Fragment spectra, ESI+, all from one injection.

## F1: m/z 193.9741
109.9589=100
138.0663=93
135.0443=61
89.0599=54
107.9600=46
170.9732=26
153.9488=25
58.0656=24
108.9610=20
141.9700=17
No confident match or formula. Retention time: 0.3 min.

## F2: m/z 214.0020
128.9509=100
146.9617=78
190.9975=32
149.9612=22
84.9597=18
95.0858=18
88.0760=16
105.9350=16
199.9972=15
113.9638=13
Reads as inorganic or metal-containing ion. Retention time: 0.4 min.

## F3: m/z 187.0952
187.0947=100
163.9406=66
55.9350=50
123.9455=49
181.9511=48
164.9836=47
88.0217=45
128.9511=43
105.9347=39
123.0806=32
No annotation. Retention time: 0.5 min.

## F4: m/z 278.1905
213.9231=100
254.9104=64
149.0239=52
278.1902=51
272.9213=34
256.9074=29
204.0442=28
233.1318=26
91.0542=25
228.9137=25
Composition C20H24N+; not identified further. Some main peaks are unassigned, so the spectrum may be mixed. Retention time: 1.3 min.

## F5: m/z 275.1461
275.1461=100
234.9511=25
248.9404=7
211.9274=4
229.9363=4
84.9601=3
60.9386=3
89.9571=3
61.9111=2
Composition C11H24NaO6+; not identified further. Another ion of the same compound would help confirm this. Retention time: 1.5 min.

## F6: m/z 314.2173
89.0599=100 <C4H9O2+>
133.0862=66 <C6H13O3+>
297.1904=24 <C13H29O7+>
250.9391=16
232.9285=15
268.0972=15
59.0498=7 <C3H7O+>
239.1496=5 <C10H23O6+>
204.9324=5
286.1074=5
Tentatively hexaethylene glycol monomethyl ether, COCCOCCOCCOCCOCCOCCO (C13H28O7, [M+NH4]+). Retention time: 1.8 min.
Structure candidates for C13H28O7 [M+NH4]+, most likely first: 0.51 hexaethylene glycol monomethyl ether, COCCOCCOCCOCCOCCOCCO; 0.10 OCCCOCCOCCOCCOCCOCCO; 0.39 none of these

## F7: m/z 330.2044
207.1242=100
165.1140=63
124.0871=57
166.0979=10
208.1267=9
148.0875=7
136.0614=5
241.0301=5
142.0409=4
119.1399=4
Ranked ion formulas (unconfirmed): C15H28N3O5+ 0.09. Retention time: 2.1 min.

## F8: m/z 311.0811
311.0806=100 <C12H15N4O4S+ precursor>
156.0771=90 <C6H10N3O2+>
156.0110=76 <C6H6NO2S+>
248.9017=61
108.0444=42 <C6H6NO+>
266.9111=30
192.9106=29
245.1030=16 <C12H13N4O2+>
84.9600=15
220.9054=14
[M+H]+ of C12H14N4O4S; a weak lead is Sulfadimethoxine, COc1cc(NS(=O)(=O)c2ccc(N)cc2)nc(OC)n1 or something close to it. Class: Benzene and substituted derivatives. Retention time: 3.0 min.
Structure candidates for C12H14N4O4S [M+H]+, most likely first: 0.27 Sulfadimethoxine, COc1cc(NS(=O)(=O)c2ccc(N)cc2)nc(OC)n1; 0.26 sulphamoprine, COc1cc(OC)nc(NS(=O)(=O)c2ccc(N)cc2)n1; 0.09 Sulfadoxine, COc1ncnc(NS(=O)(=O)c2ccc(N)cc2)c1OC; 0.38 none of these

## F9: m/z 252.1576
252.1576=100 <C12H23NNaO3+ precursor>
83.0218=25
73.0285=24 <C3H5O2+>
123.0422=11 <C5H8NaO2+>
59.0497=11 <C3H7O+>
84.9598=11
57.0704=8 <C4H9+>
82.0269=8 <C2H5NNaO+>
89.0597=7
107.0855=7 <C8H11+>
Likely formula C12H23NO3 ([M+Na]+, ion C12H23NNaO3+). Class: Fatty Acyls. Another ion of the same compound would help confirm this. Retention time: 3.4 min.

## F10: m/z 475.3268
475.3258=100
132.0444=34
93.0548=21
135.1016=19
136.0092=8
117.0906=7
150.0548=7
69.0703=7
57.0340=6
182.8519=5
Small ions: 135.1016 C6H15O3+, 69.0703 C5H9+, 57.0340 C3H5O+. Retention time: 3.4 min.

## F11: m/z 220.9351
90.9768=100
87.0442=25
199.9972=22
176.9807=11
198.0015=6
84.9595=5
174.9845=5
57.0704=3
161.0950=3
Reads as inorganic or metal-containing ion. Retention time: 3.6 min.

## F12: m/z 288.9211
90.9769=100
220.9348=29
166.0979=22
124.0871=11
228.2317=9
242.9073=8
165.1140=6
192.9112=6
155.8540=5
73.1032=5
Reads as inorganic or metal-containing ion. Retention time: 3.6 min.

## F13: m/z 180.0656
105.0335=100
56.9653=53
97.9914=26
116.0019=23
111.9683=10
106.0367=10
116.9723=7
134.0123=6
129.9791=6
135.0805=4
Composition C9H10NO3+; not identified further. Some main peaks are unassigned, so the spectrum may be mixed. Retention time: 4.2 min.

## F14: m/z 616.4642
59.0497=100 <C3H7O+>
117.0912=34 <C6H13O2+>
175.1333=14 <C9H19O3+>
57.0340=9 <C3H5O+>
115.0752=8 <C6H11O2+>
447.3474=3
60.0530=3
233.1754=3
64.9780=3
254.0771=3
Likely PPG (10), CC(O)COC(C)COC(C)COC(C)COC(C)COC(C)COC(C)COC(C)COC(C)COC(C)CO (C30H62O11, [M+NH4]+). Class: Organooxygen compounds. Retention time: 4.7 min.
Structure candidates for C30H62O11 [M+NH4]+, most likely first: 0.81 PPG (10), CC(O)COC(C)COC(C)COC(C)COC(C)COC(C)COC(C)COC(C)COC(C)COC(C)CO; 0.06 CC(O)COC(C)COC(C)COC(C)COC(C)COCC(C)OCC(C)OCC(C)OCC(C)OCC(C)O; 0.13 none of these

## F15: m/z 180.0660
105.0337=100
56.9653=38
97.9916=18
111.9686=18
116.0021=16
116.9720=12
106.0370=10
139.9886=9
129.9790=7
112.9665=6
Composition C9H10NO3+; not identified further. Some main peaks are unassigned, so the spectrum may be mixed. Retention time: 4.9 min.

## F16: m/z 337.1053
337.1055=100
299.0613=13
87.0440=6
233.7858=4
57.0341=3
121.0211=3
Small ions: 87.0440 C4H7O2+, 57.0341 C3H5O+. Retention time: 5.0 min.

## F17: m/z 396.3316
89.0598=100 <C4H9O2+>
133.0860=66 <C6H13O3+>
379.3085=59 <C20H43O6+>
85.1014=51 <C6H13+>
71.0859=42 <C5H11+>
239.1490=33 <C10H23O6+>
57.0704=33 <C4H9+>
380.3127=16
177.1120=11 <C8H17O4+>
83.0857=9 <C6H11+>
[M+NH4]+ of C20H42O6; a weak lead is 2-[2-[2-[2-(2-decoxyethoxy)ethoxy]ethoxy]ethoxy]ethanol, CCCCCCCCCCOCCOCCOCCOCCOCCO or something close to it. Class: Organooxygen compounds. Retention time: 5.1 min.
Structure candidates for C20H42O6 [M+NH4]+, most likely first: 0.53 2-[2-[2-[2-(2-decoxyethoxy)ethoxy]ethoxy]ethoxy]ethanol, CCCCCCCCCCOCCOCCOCCOCCOCCO; 0.06 CCCCC(C)CCCCOCCOCCOCCOCCOCCO; 0.05 CCCCCCC(C)CCOCCOCCOCCOCCOCCO; 0.04 CC(C)CCCCCCCOCCOCCOCCOCCOCCO; 0.04 CCCCCC(C)CCCOCCOCCOCCOCCOCCO; 0.28 none of these

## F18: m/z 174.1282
174.1278=100 <C12H16N+ precursor>
146.0966=63 <C10H12N+>
151.9405=15
132.0806=13 <C9H10N+>
118.0651=11 <C8H8N+>
134.0963=8 <C9H12N+>
133.9277=3
92.9000=3
131.0725=2
130.0324=2
Likely formula C12H15N ([M+H]+, ion C12H16N+). Retention time: 5.2 min.
Structure candidates for C12H15N [M+H]+, most likely first: 0.16 Julolidine, c1cc2c3c(c1)CCCN3CCC2; 0.84 none of these

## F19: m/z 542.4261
89.0599=100 <C4H9O2+>
133.0860=32 <C6H13O3+>
57.0705=21 <C4H9+>
71.0860=17 <C5H11+>
177.1119=9 <C8H17O4+>
85.1014=9 <C6H13+>
160.1330=6 <C8H18NO2+>
289.3029=4
68.9677=3
[M+NH4]+ of C27H56O9; a weak lead is CCCCCCCCCCCOCCOCCOCCOCCOCCOCCOCCOCCO or something close to it. Class: Organooxygen compounds. Retention time: 5.3 min.
Structure candidates for C27H56O9 [M+NH4]+, most likely first: 0.59 CCCCCCCCCCCOCCOCCOCCOCCOCCOCCOCCOCCO; 0.41 none of these

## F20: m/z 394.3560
89.0599=100
195.1229=78 <C8H19O5+>
57.0705=70 <C4H9+>
71.0859=68 <C5H11+>
85.1014=52 <C6H13+>
133.0861=47
377.3269=27 <C21H45O5+>
378.3304=12
177.1125=11
73.0288=8 <C3H5O2+>
Likely formula C21H44O5 ([M+NH4]+, ion C21H48NO5+). Retention time: 5.4 min.
Structure candidates for C21H44O5 [M+NH4]+, most likely first: 0.30 2-[2-[2-(2-tridecoxyethoxy)ethoxy]ethoxy]ethanol, CCCCCCCCCCCCCOCCOCCOCCOCCO; 0.70 none of these

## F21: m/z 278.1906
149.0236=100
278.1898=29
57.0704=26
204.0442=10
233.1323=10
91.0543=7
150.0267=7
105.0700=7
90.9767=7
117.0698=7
Composition C20H24N+; not identified further. Some main peaks are unassigned, so the spectrum may be mixed. Retention time: 5.4 min.

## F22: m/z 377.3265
89.0599=100
133.0861=48
195.1229=48 <C8H19O5+>
57.0705=39 <C4H9+>
71.0859=38 <C5H11+>
85.1014=24 <C6H13+>
151.0967=12 <C6H15O4+>
107.0706=7 <C4H11O3+>
177.1125=6
73.0288=5 <C3H5O2+>
Likely formula C21H44O5 ([M+H]+, ion C21H45O5+). Retention time: 5.5 min.
Structure candidates for C21H44O5 [M+H]+, most likely first: 0.44 2-[2-[2-(2-tridecoxyethoxy)ethoxy]ethoxy]ethanol, CCCCCCCCCCCCCOCCOCCOCCOCCO; 0.56 none of these

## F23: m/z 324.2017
87.0442=100 <C4H7O2+>
59.0497=11 <C3H7O+>
284.2948=6
88.0476=6
95.0855=5 <C7H11+>
81.0701=4
261.8948=2
57.0704=2
71.0860=2
109.1011=1
Likely formula C14H26O7 ([M+NH4]+, ion C14H30NO7+). Retention time: 5.7 min.

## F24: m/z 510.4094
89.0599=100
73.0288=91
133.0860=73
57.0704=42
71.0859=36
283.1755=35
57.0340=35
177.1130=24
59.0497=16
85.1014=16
Small ions: 89.0599 C4H9O2+, 85.1014 C6H13+, 73.0288 C3H5O2+, 71.0859 C5H11+, 59.0497 C3H7O+, 57.0704 C4H9+, 57.0340 C3H5O+. Retention time: 5.8 min.

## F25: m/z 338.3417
338.3416=100 <C22H44NO+ precursor>
83.0858=81 <C6H11+>
97.1013=80 <C7H13+>
69.0703=76 <C5H9+>
57.0705=61 <C4H9+>
95.0856=49 <C7H11+>
81.0702=49 <C6H9+>
71.0859=44 <C5H11+>
135.1169=40 <C10H15+>
321.3153=38 <C22H41O+>
Likely formula C22H43NO ([M+H]+, ion C22H44NO+). Class: Fatty Acyls. Retention time: 6.0 min.

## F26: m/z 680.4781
87.0443=100
495.2658=89 <C30H40O4P+>
59.0497=75 <C3H7O+>
439.2038=63 <C26H32O4P+>
607.3884=45 <C38H56O4P+>
551.3298=43 <C34H48O4P+>
383.1393=39 <C22H24O4P+>
496.2686=31
663.4492=24 <C42H64O4P+>
440.2067=23
Tentative composition C42H67NO4P+. Retention time: 6.0 min.
Structure candidates for C42H63O4P [M+NH4]+, most likely first: 0.24 Tris(2,4-di-tert-butylphenyl)phosphate, CC(C)(C)c1ccc(OP(=O)(Oc2ccc(C(C)(C)C)cc2C(C)(C)C)Oc2ccc(C(C)(C)C)cc2C(C)(C)C)c(C(C)(C)C)c1; 0.07 tris(3,5-ditert-butylphenyl) phosphate, CC(C)(C)c1cc(OP(=O)(Oc2cc(C(C)(C)C)cc(C(C)(C)C)c2)Oc2cc(C(C)(C)C)cc(C(C)(C)C)c2)cc(C(C)(C)C)c1; 0.04 tris(2,5-ditert-butylphenyl) phosphate, CC(C)(C)c1ccc(C(C)(C)C)c(OP(=O)(Oc2cc(C(C)(C)C)ccc2C(C)(C)C)Oc2cc(C(C)(C)C)ccc2C(C)(C)C)c1; 0.65 none of these

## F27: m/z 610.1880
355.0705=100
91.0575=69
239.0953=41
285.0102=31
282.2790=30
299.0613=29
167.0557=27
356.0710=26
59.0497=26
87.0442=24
Reads as siloxane background ion. Retention time: 6.2 min.

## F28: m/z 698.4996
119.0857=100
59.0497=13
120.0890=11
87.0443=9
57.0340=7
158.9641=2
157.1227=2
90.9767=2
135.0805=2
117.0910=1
Small ions: 87.0443 C4H7O2+, 59.0497 C3H7O+, 57.0340 C3H5O+. Retention time: 6.3 min.

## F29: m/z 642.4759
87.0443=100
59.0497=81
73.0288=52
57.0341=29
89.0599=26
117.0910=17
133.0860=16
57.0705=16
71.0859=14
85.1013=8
Small ions: 89.0599 C4H9O2+, 87.0443 C4H7O2+, 85.1013 C6H13+, 73.0288 C3H5O2+, 71.0859 C5H11+, 59.0497 C3H7O+, 57.0705 C4H9+, 57.0341 C3H5O+. Retention time: 6.6 min.

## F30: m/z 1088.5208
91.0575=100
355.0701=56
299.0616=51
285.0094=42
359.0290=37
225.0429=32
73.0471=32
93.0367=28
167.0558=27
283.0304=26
Reads as siloxane background ion. Retention time: 7.1 min.

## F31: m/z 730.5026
87.0442=100 <C4H7O2+>
59.0497=15 <C3H7O+>
73.0288=11 <C3H5O2+>
90.9766=6
88.0474=5
89.0598=3
64.9779=2
158.9643=2
57.0340=2
133.0864=2
Tentative composition C35H72NO14+. Retention time: 7.5 min.

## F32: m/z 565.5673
282.2781=100 <C18H36NO+>
310.3092=96 <C20H40NO+>
309.3258=35 <C20H41N2+>
281.2949=29 <C18H37N2+>
327.3365=29 <C20H43N2O+>
299.3051=28 <C18H39N2O+>
226.9523=25
283.2818=23
311.3128=22
90.9768=15
[M+H]+ of C36H72N2O2; probably N-[2-(hexadecanoylamino)ethyl]octadecanamide, CCCCCCCCCCCCCCCCCC(=O)NCCNC(=O)CCCCCCCCCCCCCCC or a near isomer. Retention time: 7.6 min.
Structure candidates for C36H72N2O2 [M+H]+, most likely first: 0.72 N-[2-(hexadecanoylamino)ethyl]octadecanamide, CCCCCCCCCCCCCCCCCC(=O)NCCNC(=O)CCCCCCCCCCCCCCC; 0.28 none of these

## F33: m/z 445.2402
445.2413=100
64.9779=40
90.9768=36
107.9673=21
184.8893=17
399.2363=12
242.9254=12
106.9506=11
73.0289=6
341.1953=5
Losses from the precursor: CH2O2 to 399.2363. Small ions: 73.0289 C3H5O2+. Retention time: 7.7 min.

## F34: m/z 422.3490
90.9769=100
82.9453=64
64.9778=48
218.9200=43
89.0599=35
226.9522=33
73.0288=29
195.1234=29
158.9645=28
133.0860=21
Composition C22H48NO6+; not identified further. A better scan would help confirm this. Some main peaks are unassigned, so the spectrum may be mixed. Retention time: 7.7 min.

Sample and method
Acquired on: Q Exactive
Study design: Metabolic profiling of a molecule named 94NPD1 related to kulomo, from the sea hare-like mollusc Philinopsis speciosa. The run set holds one sample together with blanks and a standard mix.
Sample: method: C18 RP UHPLC, positive LC-MS/MS, Q Exactive; run type: blank
Study: Kulomo-related molecule 94NPD1
Tags: kulomo, metabolite
MassIVE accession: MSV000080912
